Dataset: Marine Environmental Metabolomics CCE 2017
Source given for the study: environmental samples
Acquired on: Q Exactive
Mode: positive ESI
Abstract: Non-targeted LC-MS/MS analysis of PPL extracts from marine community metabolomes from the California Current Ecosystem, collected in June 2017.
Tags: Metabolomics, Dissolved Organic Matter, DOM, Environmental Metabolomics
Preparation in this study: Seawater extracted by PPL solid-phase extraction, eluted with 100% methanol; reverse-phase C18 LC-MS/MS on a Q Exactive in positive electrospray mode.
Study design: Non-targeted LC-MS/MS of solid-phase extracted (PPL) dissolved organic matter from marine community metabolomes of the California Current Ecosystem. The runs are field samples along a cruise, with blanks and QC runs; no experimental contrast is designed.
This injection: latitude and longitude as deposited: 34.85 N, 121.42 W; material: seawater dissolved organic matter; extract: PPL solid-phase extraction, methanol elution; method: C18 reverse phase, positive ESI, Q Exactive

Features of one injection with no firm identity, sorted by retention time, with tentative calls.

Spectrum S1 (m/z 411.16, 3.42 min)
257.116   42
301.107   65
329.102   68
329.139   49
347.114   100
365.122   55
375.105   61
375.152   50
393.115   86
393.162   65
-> Probably not a sample metabolite as such: calcium adduct ion, CaC15H33NO7S+. (p = 0.57)

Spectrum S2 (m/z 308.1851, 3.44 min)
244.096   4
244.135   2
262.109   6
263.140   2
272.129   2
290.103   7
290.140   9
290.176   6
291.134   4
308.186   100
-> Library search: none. Formula: undetermined.

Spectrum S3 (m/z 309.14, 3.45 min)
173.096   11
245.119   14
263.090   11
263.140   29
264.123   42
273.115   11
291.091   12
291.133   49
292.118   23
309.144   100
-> Probably not a sample metabolite as such: calcium adduct ion, CaC10H27N3O3S+. (p = 0.53)

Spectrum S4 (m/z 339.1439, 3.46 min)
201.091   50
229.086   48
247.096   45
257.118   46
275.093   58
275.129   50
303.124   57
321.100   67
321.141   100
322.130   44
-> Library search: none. Formula: undetermined.

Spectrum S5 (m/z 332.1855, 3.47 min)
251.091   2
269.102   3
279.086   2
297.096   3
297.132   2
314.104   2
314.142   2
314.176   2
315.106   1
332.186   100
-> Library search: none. Formula: undetermined.

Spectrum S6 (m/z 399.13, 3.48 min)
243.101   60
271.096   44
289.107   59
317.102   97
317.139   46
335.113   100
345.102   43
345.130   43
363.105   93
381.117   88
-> Probably not a sample metabolite as such: calcium adduct ion, CaC15H28O8Na+. (p = 0.84)

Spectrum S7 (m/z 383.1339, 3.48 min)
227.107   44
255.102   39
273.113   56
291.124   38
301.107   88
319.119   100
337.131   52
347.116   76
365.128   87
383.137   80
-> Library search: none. Formula: undetermined.

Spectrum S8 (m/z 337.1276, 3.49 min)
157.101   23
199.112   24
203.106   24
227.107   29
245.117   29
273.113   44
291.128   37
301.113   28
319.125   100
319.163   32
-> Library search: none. Formula: undetermined.
